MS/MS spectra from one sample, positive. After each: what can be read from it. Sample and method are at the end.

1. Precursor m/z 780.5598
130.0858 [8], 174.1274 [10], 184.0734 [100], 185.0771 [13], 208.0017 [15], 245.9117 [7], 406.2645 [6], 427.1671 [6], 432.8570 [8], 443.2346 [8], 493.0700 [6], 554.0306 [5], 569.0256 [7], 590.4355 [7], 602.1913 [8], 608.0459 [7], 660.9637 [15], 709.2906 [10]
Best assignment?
A weak lead: PC 36:5, C44H78NO8P, [M+H]+. This scan alone may not settle the call. RT = 6.5 min.
Fragment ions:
  m/z 130.0858 C6H12NO2+
  m/z 174.1274 C12H16N+
  m/z 184.0734 C5H15NO4P+
  m/z 590.4355 C35H61NO4P+

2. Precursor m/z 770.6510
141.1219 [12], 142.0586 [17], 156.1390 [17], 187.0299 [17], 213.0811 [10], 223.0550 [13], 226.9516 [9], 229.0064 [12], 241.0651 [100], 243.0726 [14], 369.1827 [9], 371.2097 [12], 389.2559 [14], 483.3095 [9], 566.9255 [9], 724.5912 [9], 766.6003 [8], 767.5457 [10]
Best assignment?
Tentative composition C45H88NO8+. RT = 11.1 min

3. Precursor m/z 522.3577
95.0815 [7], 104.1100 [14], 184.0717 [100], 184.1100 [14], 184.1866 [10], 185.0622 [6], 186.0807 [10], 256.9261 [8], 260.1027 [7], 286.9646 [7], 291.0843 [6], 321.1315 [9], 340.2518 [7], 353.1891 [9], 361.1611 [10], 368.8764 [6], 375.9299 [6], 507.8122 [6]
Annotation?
Tentative composition C26H53NO7P+. Likely class: Glycerophospholipids. RT = 6.2 min.
Fragment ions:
  m/z 184.0717 C9H12O4+•
  m/z 184.1100 C6H19NO3P+

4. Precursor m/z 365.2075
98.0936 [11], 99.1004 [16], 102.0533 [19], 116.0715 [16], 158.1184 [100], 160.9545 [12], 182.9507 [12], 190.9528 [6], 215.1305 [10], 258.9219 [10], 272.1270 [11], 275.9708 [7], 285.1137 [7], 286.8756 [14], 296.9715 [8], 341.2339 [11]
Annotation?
Likely formula C19H28N2O5 ([M+H]+, ion C19H29N2O5+). RT = 3.9 min.
Fragment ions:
  m/z 116.0715 C5H10NO2+
  m/z 158.1184 C8H16NO2+
  m/z 215.1305 C14H17NO+•
  m/z 272.1270 C16H18NO3+

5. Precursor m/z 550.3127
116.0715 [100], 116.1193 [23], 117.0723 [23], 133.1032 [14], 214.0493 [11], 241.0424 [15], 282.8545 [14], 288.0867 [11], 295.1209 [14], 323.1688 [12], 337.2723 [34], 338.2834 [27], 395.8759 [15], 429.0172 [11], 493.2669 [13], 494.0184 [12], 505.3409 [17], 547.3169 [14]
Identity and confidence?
Low-mass fragments fit 116.1193 C5H14N3+, 116.0715 C5H10NO2+. RT = 6.0 min

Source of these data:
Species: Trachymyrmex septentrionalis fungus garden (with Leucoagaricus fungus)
Mass spectrometer: maXis
Health: healthy
Method: UPLC C18 reversed phase, maXis Q-TOF, ESI positive
Setting: Georgia (colony collection site)
Extract: dichloromethane-methanol 2:1
Material: fungus garden
Latitude and longitude as deposited: 33.08 N, 81.77 W
Data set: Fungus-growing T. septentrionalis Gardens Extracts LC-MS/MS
Tags: Trachymyrmex septentrionalis
